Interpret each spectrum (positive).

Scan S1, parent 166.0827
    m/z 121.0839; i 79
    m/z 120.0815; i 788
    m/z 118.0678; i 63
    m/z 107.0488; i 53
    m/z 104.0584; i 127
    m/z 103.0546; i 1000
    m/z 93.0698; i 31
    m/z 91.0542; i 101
No annotation. Elutes at 455 s.

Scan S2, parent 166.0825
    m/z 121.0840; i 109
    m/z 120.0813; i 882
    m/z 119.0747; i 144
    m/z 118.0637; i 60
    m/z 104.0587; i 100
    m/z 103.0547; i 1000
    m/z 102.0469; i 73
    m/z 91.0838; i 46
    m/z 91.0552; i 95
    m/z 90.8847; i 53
Small ions: 91.0552 C7H7+. Elutes at 519 s.

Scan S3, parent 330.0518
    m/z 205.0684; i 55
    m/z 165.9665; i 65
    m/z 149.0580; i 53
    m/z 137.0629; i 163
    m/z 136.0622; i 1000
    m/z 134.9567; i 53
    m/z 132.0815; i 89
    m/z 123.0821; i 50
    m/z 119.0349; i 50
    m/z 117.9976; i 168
Ion formula probably C10H12N5O6S+. Estimated probability 0.51. Elutes at 541 s.
Peak assignments: 136.0622 = C5H6N5+ loss of C5H6O6S
Ranked candidates: Nc1ncnc2c1ncn2C1OC(COS(=O)(=O)O)C(O)C1O as [M+H-H2O]+, p=0.09; Nc1ncnc2c1ncn2C1OC(C(O)=S(=O)=O)C(O)C1O as [M+H]+, p=0.03; other, p=0.88

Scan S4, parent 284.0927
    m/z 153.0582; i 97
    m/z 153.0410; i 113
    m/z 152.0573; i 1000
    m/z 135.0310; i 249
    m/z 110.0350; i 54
No annotation. Elutes at 821 s.

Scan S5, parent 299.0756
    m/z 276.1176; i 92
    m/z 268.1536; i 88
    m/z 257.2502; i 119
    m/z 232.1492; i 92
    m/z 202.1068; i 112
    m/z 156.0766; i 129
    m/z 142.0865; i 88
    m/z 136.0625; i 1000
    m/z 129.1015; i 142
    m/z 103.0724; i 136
Not annotated. Elutes at 829 s.

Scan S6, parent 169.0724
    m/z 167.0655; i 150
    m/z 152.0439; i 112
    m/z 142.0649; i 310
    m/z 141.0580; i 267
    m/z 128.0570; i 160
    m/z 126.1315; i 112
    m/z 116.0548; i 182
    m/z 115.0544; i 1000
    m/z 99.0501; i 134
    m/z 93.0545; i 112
Losses from the precursor: NH3 to 152.0439. Small ions: 115.0544 C9H7+, 93.0545 C3H9O3+. Elutes at 966 s.

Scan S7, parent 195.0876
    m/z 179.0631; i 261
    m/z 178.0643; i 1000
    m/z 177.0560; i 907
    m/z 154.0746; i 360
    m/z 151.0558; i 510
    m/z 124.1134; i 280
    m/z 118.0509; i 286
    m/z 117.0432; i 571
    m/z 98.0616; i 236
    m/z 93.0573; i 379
Small ions: 124.1134 C8H14N+, 98.0616 C5H8NO+. Elutes at 1006 s.

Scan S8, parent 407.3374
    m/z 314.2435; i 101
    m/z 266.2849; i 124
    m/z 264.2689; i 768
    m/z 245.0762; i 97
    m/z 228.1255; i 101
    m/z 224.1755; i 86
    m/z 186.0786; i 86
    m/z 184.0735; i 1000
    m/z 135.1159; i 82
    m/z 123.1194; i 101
No confident match or formula. Elutes at 1860 s.

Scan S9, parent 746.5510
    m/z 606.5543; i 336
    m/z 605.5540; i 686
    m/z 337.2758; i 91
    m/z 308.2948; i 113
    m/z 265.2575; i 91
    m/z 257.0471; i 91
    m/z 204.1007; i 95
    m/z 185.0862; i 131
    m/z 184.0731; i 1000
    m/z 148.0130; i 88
No confident match or formula. Elutes at 2025 s.

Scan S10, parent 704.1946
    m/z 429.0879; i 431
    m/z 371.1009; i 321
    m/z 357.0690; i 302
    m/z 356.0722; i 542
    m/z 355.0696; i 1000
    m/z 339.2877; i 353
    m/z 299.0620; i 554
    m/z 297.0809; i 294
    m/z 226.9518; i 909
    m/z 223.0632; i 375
Reads as siloxane background ion. Estimated probability 0.95. Elutes at 2187 s.

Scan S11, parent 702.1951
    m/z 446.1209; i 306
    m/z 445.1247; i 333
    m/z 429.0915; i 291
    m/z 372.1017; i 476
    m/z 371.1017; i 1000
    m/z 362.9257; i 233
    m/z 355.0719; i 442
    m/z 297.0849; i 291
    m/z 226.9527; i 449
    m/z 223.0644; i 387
Reads as siloxane background ion. A better scan would help confirm this. Estimated probability 0.93. Elutes at 2194 s.

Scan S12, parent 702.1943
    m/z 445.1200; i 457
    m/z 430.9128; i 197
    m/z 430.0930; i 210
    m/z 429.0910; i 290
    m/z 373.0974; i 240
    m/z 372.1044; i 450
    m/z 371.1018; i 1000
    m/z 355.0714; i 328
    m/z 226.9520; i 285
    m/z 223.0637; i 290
Reads as siloxane background ion. A better scan would help confirm this. Estimated probability 0.93. Elutes at 2228 s.

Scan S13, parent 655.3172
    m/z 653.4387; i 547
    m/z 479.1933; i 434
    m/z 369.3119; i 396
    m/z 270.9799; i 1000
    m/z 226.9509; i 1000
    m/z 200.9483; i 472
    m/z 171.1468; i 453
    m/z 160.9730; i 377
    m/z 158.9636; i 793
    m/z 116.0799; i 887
No confident match or formula. Elutes at 2322 s.

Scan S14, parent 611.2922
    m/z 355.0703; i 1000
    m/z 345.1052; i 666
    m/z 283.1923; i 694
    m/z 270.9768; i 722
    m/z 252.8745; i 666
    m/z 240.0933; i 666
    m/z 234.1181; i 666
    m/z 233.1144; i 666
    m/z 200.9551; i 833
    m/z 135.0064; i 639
Reads as siloxane background ion. A better scan would help confirm this. Estimated probability 0.89. Elutes at 2334 s.

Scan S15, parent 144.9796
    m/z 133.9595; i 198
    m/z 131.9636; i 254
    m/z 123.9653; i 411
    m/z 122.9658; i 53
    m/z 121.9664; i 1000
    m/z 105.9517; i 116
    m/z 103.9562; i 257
Reads as inorganic or metal-containing ion. Estimated probability 0.80. Elutes at 2368 s.

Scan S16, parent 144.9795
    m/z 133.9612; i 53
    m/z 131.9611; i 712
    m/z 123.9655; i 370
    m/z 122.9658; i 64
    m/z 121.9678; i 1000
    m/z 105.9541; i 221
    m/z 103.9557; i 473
Reads as inorganic or metal-containing ion. Estimated probability 0.80. Elutes at 2544 s.

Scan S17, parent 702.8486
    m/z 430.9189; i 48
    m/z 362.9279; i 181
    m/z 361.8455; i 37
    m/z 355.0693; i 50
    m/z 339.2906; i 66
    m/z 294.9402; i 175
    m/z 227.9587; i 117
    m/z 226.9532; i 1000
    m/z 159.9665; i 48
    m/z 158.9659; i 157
Reads as salt cluster ion (C7H9N2O21Na9K+). Estimated probability 0.57. Elutes at 2857 s.

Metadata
Organism or sample type: Pseudomonas aeruginosa
Acquired on: maXis
Preparation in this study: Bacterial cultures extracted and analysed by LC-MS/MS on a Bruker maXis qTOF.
Sample metadata: strain: PAO1; genotype: wild type; treatment: phenazine-1-carboxamide
Dataset: Paeruginosa PAO1 - PhzF2 metabolomics
Accession: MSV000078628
